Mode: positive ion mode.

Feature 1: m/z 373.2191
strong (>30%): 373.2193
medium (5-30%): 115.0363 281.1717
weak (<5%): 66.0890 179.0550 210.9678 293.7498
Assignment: Candidate ion formulas, none certain: C17H34NaO7+, score 0.29. Eluted at 6.3 min.

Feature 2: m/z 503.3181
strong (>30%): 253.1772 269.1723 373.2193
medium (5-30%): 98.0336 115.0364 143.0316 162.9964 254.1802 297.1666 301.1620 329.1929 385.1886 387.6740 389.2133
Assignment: No confident match or formula. Eluted at 6.3 min.

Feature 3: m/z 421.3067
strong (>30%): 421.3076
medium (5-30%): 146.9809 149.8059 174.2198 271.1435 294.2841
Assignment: Tentative composition C24H46KO3+. This ion alone may not settle the call. Eluted at 7.9 min.

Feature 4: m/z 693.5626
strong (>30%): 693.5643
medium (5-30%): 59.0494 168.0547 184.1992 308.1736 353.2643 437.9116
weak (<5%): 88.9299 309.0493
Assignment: Small ions: 168.0547 C10H6N3+, 59.0494 C3H7O+. Eluted at 10.8 min.

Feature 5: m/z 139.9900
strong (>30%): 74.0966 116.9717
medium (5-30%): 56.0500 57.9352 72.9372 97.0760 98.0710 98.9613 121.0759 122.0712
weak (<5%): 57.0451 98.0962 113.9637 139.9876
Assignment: Not annotated. Eluted at 11.7 min.

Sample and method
Organism or sample type: Rattus
MS platform: Q Exactive
Preparation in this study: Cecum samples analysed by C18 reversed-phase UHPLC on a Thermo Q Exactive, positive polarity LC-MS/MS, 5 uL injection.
Material: cecum
Method: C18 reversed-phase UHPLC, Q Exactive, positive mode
Data set: SEED - Rat Cecum
Accession: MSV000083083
